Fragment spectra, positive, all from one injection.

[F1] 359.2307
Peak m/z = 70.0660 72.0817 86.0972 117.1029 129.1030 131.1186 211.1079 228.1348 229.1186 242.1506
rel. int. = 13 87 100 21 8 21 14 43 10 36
label = [C4H8N+] [C4H10N+] [C5H12N+] [C5H13N2O+] [C6H13N2O+] [C6H15N2O+] [C10H15N2O3+ (C6H16N2O2 lost)] [C10H18N3O3+ (C6H13NO2 lost)] [C10H17N2O4+ (C6H14N2O lost)] [C11H20N3O3+ (C5H11NO2 lost)]
Tentatively Leu-Gln-Val, CC(C)CC(N)C(=O)NC(CCC(N)=O)C(=O)NC(C(=O)O)C(C)C or a related isomer (C16H30N4O5, [M+H]+). RT 133 s.
Ranked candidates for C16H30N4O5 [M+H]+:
Leu-Gln-Val, CC(C)CC(N)C(=O)NC(CCC(N)=O)C(=O)NC(C(=O)O)C(C)C (7%)
Val-Gln-Ile, CCC(C)C(NC(=O)C(CCC(N)=O)NC(=O)C(N)C(C)C)C(=O)O (5%)
Val-Gln-Leu, CC(C)CC(NC(=O)C(CCC(N)=O)NC(=O)C(N)C(C)C)C(=O)O (4%)
other (84%)

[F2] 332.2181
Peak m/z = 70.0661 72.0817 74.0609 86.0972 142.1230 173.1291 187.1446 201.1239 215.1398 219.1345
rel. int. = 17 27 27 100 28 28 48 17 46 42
label = [C4H8N+] [C4H10N+] [C3H8NO+] [C5H12N+] [C8H16NO+ (C7H14N2O4 lost)] [C8H17N2O2+ (C7H13NO3 lost)] [C9H19N2O2+ (C6H11NO3 lost)] [C9H17N2O3+ (C6H13NO2 lost)] [C10H19N2O3+ (C5H11NO2 lost)] [C9H19N2O4+ (C6H11NO lost)]
Tentatively Ile-Thr-Val, CCC(C)C(N)C(=O)NC(C(=O)NC(C(=O)O)C(C)C)C(C)O or a related isomer (C15H29N3O5, [M+H]+). Likely class: Polypeptides. RT 136 s.
Ranked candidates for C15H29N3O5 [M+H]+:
Ile-Thr-Val, CCC(C)C(N)C(=O)NC(C(=O)NC(C(=O)O)C(C)C)C(C)O (41%)
Leu-Thr-Val, CC(C)CC(N)C(=O)NC(C(=O)NC(C(=O)O)C(C)C)C(C)O (7%)
other (52%)

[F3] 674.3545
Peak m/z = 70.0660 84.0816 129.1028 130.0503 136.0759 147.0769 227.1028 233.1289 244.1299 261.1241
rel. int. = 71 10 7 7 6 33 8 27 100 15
label = [C4H8N+] [C5H10N+] [C6H13N2O+] [C5H8NO3+] [C8H10NO+] [C5H11N2O3+] [C10H15N2O4+] [C13H17N2O2+] [C10H18N3O4+] [C14H17N2O3+]
Tentatively CC(N)C(=O)NC(C(=O)N1CCCC1C(=O)NC(Cc1ccc(O)cc1)C(=O)N1CCCC1C(=O)NC(CCC(N)=O)C(=O)O)C(C)C or a related isomer (C32H47N7O9, [M+H]+). Likely class: Carboxylic acids and derivatives. RT 137 s.
Ranked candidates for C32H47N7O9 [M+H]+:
CC(N)C(=O)NC(C(=O)N1CCCC1C(=O)NC(Cc1ccc(O)cc1)C(=O)N1CCCC1C(=O)NC(CCC(N)=O)C(=O)O)C(C)C (56%)
other (44%)

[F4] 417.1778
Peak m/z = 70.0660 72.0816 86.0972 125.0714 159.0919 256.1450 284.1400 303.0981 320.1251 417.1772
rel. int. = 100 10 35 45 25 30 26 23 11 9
label = [C4H8N+] [C4H10N+] [C5H12N+] [C6H9N2O+] [C10H11N2+] [C15H18N3O+ (C5H7NO5 lost)] [C16H18N3O2+ (C4H7NO4 lost)] [C15H15N2O5+ (C5H10N2O lost)] [C15H18N3O5+ (C5H7NO lost)] [precursor]
Likely O=C(O)CC(NC(=O)C(Cc1c[nH]c2ccccc12)NC(=O)C1CCCN1)C(=O)O or a close isomer (C20H24N4O6, [M+H]+). Likely class: Peptidomimetics. RT 137 s.
Ranked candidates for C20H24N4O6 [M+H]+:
O=C(O)CC(NC(=O)C(Cc1c[nH]c2ccccc12)NC(=O)C1CCCN1)C(=O)O (73%)
other (27%)

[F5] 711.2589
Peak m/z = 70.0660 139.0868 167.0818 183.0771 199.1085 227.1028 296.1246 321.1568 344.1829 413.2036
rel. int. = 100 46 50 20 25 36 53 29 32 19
Ranked ion formulas (unconfirmed): C27H43N4O18+ (97% of fragment height). Small ions: 167.0818 C8H11N2O2+, 139.0868 C7H11N2O+, 70.0660 C4H8N+. RT 138 s.

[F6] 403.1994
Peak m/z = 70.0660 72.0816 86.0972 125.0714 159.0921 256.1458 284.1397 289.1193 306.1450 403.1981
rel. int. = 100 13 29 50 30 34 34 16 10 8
label = [C4H8N+] [C4H10N+] [C5H12N+] [C6H9N2O+] [C10H11N2+] [C15H18N3O+ (C5H9NO4 lost)] [C16H18N3O2+ (C4H9NO3 lost)] [C15H17N2O4+ (C5H10N2O lost)] [C15H20N3O4+ (C5H7NO lost)] [precursor]
Likely CC(O)C(NC(=O)C(Cc1c[nH]c2ccccc12)NC(=O)C1CCCN1)C(=O)O or a close isomer (C20H26N4O5, [M+H]+). Likely class: Carboxylic acids and derivatives. RT 143 s.
Ranked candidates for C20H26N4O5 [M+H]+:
CC(O)C(NC(=O)C(Cc1c[nH]c2ccccc12)NC(=O)C1CCCN1)C(=O)O (76%)
other (24%)

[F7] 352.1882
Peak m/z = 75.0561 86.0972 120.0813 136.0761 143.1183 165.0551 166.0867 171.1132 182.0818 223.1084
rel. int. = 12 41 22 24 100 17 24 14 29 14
label = [C2H7N2O+] [C5H12N+] [C8H10N+] [C8H10NO+] [C7H15N2O+] [C9H9O3+ (C8H17N3O2 lost)] [C9H12NO2+ (C8H14N2O3 lost)] [C8H15N2O2+ (C9H11NO3 lost)] [C9H12NO3+ (C8H14N2O2 lost)] [C11H15N2O3+ (C6H11NO2 lost)]
Tentatively Gly-Ile-Tyr, CCC(C)C(NC(=O)CN)C(=O)NC(Cc1ccc(O)cc1)C(=O)O or a related isomer (C17H25N3O5, [M+H]+). RT 143 s.
Ranked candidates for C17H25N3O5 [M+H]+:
Gly-Ile-Tyr, CCC(C)C(NC(=O)CN)C(=O)NC(Cc1ccc(O)cc1)C(=O)O (11%)
Gly-Leu-Tyr, CC(C)CC(NC(=O)CN)C(=O)NC(Cc1ccc(O)cc1)C(=O)O (8%)
Leu-Gly-Tyr, CC(C)CC(N)C(=O)NCC(=O)NC(Cc1ccc(O)cc1)C(=O)O (6%)
Ile-Gly-Tyr, CCC(C)C(N)C(=O)NCC(=O)NC(Cc1ccc(O)cc1)C(=O)O (4%)
other (71%)

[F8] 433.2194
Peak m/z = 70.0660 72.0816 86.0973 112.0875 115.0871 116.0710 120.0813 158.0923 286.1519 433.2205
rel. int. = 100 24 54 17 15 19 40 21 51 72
label = [C4H8N+] [C4H10N+] [C5H12N+] [C5H10N3+] [C5H11N2O+] [C5H10NO2+] [C8H10N+] [C6H12N3O2+] [C11H20N5O4+ (C9H9NO lost)] [precursor]
C20H29N6O5+; most likely C20H28N6O5 as [M+H]+. No structure assigned. RT 145 s.
Ranked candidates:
N=C(N)NCCCC(NC(=O)C1CCC(=O)N1)C(=O)NC(Cc1ccccc1)C(=O)O as [M+H]+ (in silico) (16%)
Glu-Arg-Phe, NC(N)=NCCCC(NC(=O)C(N)CCC(=O)O)C(=O)NC(Cc1ccccc1)C(=O)O as [M+H-H2O]+ (5%)
other (79%)

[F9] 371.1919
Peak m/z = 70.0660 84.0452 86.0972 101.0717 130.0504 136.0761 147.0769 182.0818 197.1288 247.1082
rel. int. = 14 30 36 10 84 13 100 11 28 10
label = [C4H8N+] [C4H6NO+] [C5H12N+] [C4H9N2O+] [C5H8NO3+] [C8H10NO+] [C5H11N2O3+] [C9H12NO3+ (C7H15N3O3 lost)] [C10H17N2O2+ (C6H10N2O4 lost)] [C13H15N2O3+ (C3H12N2O3 lost)]
C16H27N4O6+; most likely C16H26N4O6 as [M+H]+. No structure assigned. Likely class: Carboxylic acids and derivatives. RT 145 s.
Ranked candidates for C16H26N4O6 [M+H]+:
CC(C)CC(NC(=O)C1CCC(=O)N1)C(=O)NC(CCC(N)=O)C(=O)O (in silico) (7%)
CCC(C)C(NC(=O)C1CCC(=O)N1)C(=O)NC(CCC(N)=O)C(=O)O (in silico) (5%)
other (88%)

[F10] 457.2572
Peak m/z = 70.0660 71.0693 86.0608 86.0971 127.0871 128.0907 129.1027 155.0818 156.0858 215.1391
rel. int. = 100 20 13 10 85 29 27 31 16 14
Small ions: 155.0818 C7H11N2O2+, 129.1027 C6H13N2O+, 127.0871 C6H11N2O+, 86.0971 C5H12N+, 86.0608 C4H8NO+, 70.0660 C4H8N+. RT 147 s.

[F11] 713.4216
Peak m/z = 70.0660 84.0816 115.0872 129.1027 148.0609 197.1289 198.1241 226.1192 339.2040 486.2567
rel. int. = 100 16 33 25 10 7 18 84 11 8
label = [C4H8N+] [C5H10N+] [C5H11N2O+] [C6H13N2O+] [C5H10NO4+] [C10H17N2O2+] [C9H16N3O2+] [C10H16N3O3+] - [C21H36N5O8+]
C32H57N8O10+; most likely C32H56N8O10 as [M+H]+. No structure assigned. Likely class: Carboxylic acids and derivatives. RT 147 s.

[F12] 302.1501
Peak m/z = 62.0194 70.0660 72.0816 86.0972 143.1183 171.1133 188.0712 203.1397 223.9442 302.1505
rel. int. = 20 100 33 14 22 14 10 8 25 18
label = - [C4H8N+] [C4H10N+] [C5H12N+] [C7H15N2O+ (C9H5NO2 lost)] [C8H15N2O2+ (C8H5NO lost)] [C11H10NO2+ (C5H10N2O lost)] - - [precursor]
Likely prolyltryptophan, O=C(O)C(Cc1c[nH]c2ccccc12)NC(=O)C1CCCN1 or a close isomer (C16H19N3O3, [M+H]+). Likely class: Carboxylic acids and derivatives. RT 150 s.
Ranked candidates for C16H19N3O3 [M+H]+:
prolyltryptophan, O=C(O)C(Cc1c[nH]c2ccccc12)NC(=O)C1CCCN1 (74%)
other (26%)

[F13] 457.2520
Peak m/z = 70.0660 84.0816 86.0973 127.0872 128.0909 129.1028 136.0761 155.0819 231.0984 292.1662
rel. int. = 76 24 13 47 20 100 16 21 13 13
Small ions: 155.0819 C7H11N2O2+, 136.0761 C8H10NO+, 129.1028 C6H13N2O+, 127.0872 C6H11N2O+, 86.0973 C5H12N+, 84.0816 C5H10N+. RT 153 s.

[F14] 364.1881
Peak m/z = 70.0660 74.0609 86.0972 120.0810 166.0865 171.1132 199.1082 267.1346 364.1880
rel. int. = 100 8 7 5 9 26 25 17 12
label = [C4H8N+] [C3H8NO+] [C5H12N+] [C8H10N+] [C9H12NO2+ (C9H14N2O3 lost)] [C8H15N2O2+ (C10H11NO3 lost)] [C9H15N2O3+ (C9H11NO2 lost)] [C13H19N2O4+ (C5H7NO lost)] [precursor]
Likely Pro-Thr-Phe, CC(O)C(NC(=O)C1CCCN1)C(=O)NC(Cc1ccccc1)C(=O)O or a close isomer (C18H25N3O5, [M+H]+). RT 157 s.
Ranked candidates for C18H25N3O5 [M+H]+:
Pro-Thr-Phe, CC(O)C(NC(=O)C1CCCN1)C(=O)NC(Cc1ccccc1)C(=O)O (72%)
other (28%)

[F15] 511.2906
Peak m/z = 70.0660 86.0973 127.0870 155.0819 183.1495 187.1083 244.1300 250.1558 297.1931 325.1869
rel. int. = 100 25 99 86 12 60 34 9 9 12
label = [C4H8N+] [C5H12N+] [C6H11N2O+] [C7H11N2O2+] [C10H19N2O+] [C8H15N2O3+] [C10H18N3O4+] [C13H20N3O2+] [C14H25N4O3+] [C15H25N4O4+ (C8H14N2O3 lost)]
Best ion formula, uncertain: C23H39N6O7+. RT 159 s.
Ranked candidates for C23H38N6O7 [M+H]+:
CC(C)CC(NC(=O)C1CCCN1C(=O)CN)C(=O)NCC(=O)N1CCCC1C(=O)NC(C)C(=O)O (in silico) (10%)
other (90%)

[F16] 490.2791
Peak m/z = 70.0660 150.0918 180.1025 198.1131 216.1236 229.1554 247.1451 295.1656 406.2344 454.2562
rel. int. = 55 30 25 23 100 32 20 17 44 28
Small ions: 150.0918 C9H12NO+. RT 167 s.

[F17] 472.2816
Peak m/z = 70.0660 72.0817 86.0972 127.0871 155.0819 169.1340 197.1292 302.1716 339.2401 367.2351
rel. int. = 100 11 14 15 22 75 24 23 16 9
Small ions: 169.1340 C9H17N2O+, 155.0819 C7H11N2O2+, 127.0871 C6H11N2O+, 86.0972 C5H12N+. RT 169 s.

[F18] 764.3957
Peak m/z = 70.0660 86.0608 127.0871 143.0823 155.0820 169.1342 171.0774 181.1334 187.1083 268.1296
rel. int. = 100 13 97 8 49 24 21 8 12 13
label = [C4H8N+] [C4H8NO+] [C6H11N2O+] [C6H11N2O2+] [C7H11N2O2+] [C9H17N2O+] [C7H11N2O3+] [C10H17N2O+] [C8H15N2O3+] [C12H18N3O4+]
Best ion formula, uncertain: C34H54N9O11+. RT 170 s.

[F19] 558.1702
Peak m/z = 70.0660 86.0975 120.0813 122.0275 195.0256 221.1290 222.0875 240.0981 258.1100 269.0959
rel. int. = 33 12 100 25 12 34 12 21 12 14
label = [C4H8N+] [C5H12N+] [C8H10N+] [C3H8NO2S+] - [C12H17N2O2+] [C10H12N3O3+] [C10H14N3O4+] - -
C22H32N5O8S2+; most likely C22H31N5O8S2 as [M+H]+. No structure assigned. RT 170 s.
Ranked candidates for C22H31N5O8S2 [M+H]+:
CC(O)C1NC(=O)C(CO)NC(=O)C(N)CSSCC(C(=O)O)NC(=O)C(Cc2ccccc2)NC1=O (in silico) (10%)
other (90%)

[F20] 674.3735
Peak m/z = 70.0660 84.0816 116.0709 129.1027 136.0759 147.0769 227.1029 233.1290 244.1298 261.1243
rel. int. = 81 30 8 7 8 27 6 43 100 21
Small ions: 147.0769 C5H11N2O3+, 136.0759 C8H10NO+, 129.1027 C6H13N2O+, 116.0709 C5H10NO2+, 84.0816 C5H10N+. RT 172 s.

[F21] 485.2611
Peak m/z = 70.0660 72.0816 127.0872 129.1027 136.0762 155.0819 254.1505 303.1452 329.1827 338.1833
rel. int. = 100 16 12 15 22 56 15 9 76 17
label = [C4H8N+] [C4H10N+] [C6H11N2O+] [C6H13N2O+] [C8H10NO+] [C7H11N2O2+] [C12H20N3O3+] [C14H23O7+ (C8H14N4O lost)] [C14H25N4O5+ (C8H12O3 lost)] [C14H28NO8+ (C8H9N3 lost)]
Best ion formula, uncertain: C22H37N4O8+. Another ion of the same compound would help confirm this. RT 172 s.

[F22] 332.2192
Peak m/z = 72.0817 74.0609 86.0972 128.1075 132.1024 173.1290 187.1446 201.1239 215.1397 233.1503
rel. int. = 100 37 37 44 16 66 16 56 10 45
label = [C4H10N+] [C3H8NO+] [C5H12N+] [C7H14NO+] [C6H14NO2+] [C8H17N2O2+ (C7H13NO3 lost)] [C9H19N2O2+ (C6H11NO3 lost)] [C9H17N2O3+ (C6H13NO2 lost)] [C10H19N2O3+ (C5H11NO2 lost)] [C10H21N2O4+ (C5H9NO lost)]
C15H30N3O5+; most likely C15H29N3O5 as [M+H]+. No structure assigned. RT 173 s.
Ranked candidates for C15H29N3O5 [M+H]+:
Thr-Val-Leu, CC(C)CC(NC(=O)C(NC(=O)C(N)C(C)O)C(C)C)C(=O)O (20%)
Thr-Val-Ile, CCC(C)C(NC(=O)C(NC(=O)C(N)C(C)O)C(C)C)C(=O)O (14%)
other (66%)

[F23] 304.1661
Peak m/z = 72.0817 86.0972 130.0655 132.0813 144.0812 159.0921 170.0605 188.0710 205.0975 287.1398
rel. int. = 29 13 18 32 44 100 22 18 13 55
label = [C4H10N+] [C5H12N+] [C9H8N+ (C7H14N2O3 lost)] [C9H10N+ (C7H12N2O3 lost)] [C10H10N+ (C6H12N2O3 lost)] [C10H11N2+ (C6H11NO3 lost)] [C11H8NO+ (C5H14N2O2 lost)] [C11H10NO2+ (C5H12N2O lost)] [C11H13N2O2+ (C5H9NO lost)] [C16H19N2O3+ (NH3 lost)]
Likely tryptophylvaline, CC(C)C(NC(=O)C(N)Cc1c[nH]c2ccccc12)C(=O)O or a close isomer (C16H21N3O3, [M+H]+). Likely class: Carboxylic acids and derivatives. RT 175 s.
Ranked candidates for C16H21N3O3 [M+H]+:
tryptophylvaline, CC(C)C(NC(=O)C(N)Cc1c[nH]c2ccccc12)C(=O)O (74%)
other (26%)

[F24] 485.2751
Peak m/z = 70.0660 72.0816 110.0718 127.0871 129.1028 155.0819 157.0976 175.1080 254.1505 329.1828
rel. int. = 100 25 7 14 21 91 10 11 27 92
label = [C4H8N+] [C4H10N+] [C5H8N3+] [C6H11N2O+] [C6H13N2O+] [C7H11N2O2+] [C7H13N2O2+] [C7H15N2O3+] [C12H20N3O3+] [C14H25N4O5+ (C7H12N2O2 lost)]
C21H37N6O7+; most likely C21H36N6O7 as [M+H]+. No structure assigned. A better scan would help confirm this. RT 176 s.

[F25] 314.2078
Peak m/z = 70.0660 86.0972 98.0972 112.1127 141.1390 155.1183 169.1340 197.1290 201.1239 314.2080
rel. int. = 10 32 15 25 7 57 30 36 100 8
label = [C4H8N+] [C5H12N+] [C6H12N+] [C7H14N+] [C8H17N2+ (C7H11NO4 lost)] [C8H15N2O+ (C7H13NO3 lost)] [C9H17N2O+ (C6H11NO3 lost)] [C10H17N2O2+ (C5H11NO2 lost)] [C9H17N2O3+ (C6H11NO lost)] [precursor]
C15H28N3O4+; most likely C15H27N3O4 as [M+H]+. No structure assigned. Likely class: Carboxylic acids and derivatives. RT 177 s.

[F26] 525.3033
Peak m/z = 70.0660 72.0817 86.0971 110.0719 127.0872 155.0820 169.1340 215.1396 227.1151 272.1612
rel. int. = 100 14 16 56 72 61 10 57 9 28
label = [C4H8N+] [C4H10N+] [C5H12N+] [C5H8N3+] [C6H11N2O+] [C7H11N2O2+] [C9H17N2O+] [C10H19N2O3+] [C9H15N4O3+] [C12H22N3O4+]
Best ion formula, uncertain: C24H41N6O7+. RT 177 s.

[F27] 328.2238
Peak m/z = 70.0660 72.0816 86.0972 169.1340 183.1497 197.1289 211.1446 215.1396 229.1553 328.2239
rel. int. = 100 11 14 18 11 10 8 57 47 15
label = [C4H8N+] [C4H10N+] [C5H12N+] [C9H17N2O+ (C7H13NO3 lost)] [C10H19N2O+ (C6H11NO3 lost)] [C10H17N2O2+ (C6H13NO2 lost)] [C11H19N2O2+ (C5H11NO2 lost)] [C10H19N2O3+ (C6H11NO lost)] [C11H21N2O3+ (C5H9NO lost)] [precursor]
Tentatively Diprotin B, CC(C)CC(NC(=O)C1CCCN1C(=O)C(N)C(C)C)C(=O)O or a related isomer (C16H29N3O4, [M+H]+). Likely class: Carboxylic acids and derivatives. RT 178 s.
Ranked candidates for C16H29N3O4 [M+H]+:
Diprotin B, CC(C)CC(NC(=O)C1CCCN1C(=O)C(N)C(C)C)C(=O)O (30%)
CCC(C)C(NC(=O)C1CCCN1C(=O)C(N)C(C)C)C(=O)O (11%)
other (59%)

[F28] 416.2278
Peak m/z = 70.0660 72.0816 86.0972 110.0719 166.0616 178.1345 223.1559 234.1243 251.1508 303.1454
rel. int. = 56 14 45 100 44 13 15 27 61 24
Small ions: 110.0719 C5H8N3+, 86.0972 C5H12N+, 72.0816 C4H10N+. RT 178 s.

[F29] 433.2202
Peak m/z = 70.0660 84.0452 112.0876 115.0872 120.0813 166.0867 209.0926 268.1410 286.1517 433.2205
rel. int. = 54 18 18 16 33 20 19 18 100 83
label = [C4H8N+] [C4H6NO+] [C5H10N3+] [C5H11N2O+] [C8H10N+] [C9H12NO2+] [C10H13N2O3+] [C11H18N5O3+ (C9H11NO2 lost)] [C11H20N5O4+ (C9H9NO lost)] [precursor]
C20H29N6O5+; most likely C20H28N6O5 as [M+H]+. No structure assigned. RT 179 s.
Ranked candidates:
N=C(N)NCCCC(NC(=O)C1CCC(=O)N1)C(=O)NC(Cc1ccccc1)C(=O)O as [M+H]+ (in silico) (16%)
Glu-Arg-Phe, NC(N)=NCCCC(NC(=O)C(N)CCC(=O)O)C(=O)NC(Cc1ccccc1)C(=O)O as [M+H-H2O]+ (5%)
other (79%)

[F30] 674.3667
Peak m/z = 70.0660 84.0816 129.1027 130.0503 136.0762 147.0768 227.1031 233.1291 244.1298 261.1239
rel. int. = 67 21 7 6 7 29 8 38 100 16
Small ions: 147.0768 C5H11N2O3+, 136.0762 C8H10NO+, 130.0503 C5H8NO3+, 129.1027 C6H13N2O+, 84.0816 C5H10N+. RT 179 s.

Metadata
Organism or sample type: Akkermansia muciniphila
Mass spectrometer: Q Exactive
This injection: method: C18 reverse phase, positive ESI, Q Exactive; extract: methanol-water 1:1; treatment: chemical mixture added; time: 24 h; strain: ATCC BAA-835
Data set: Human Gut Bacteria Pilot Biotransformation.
Tags: biotransformation, hamburger
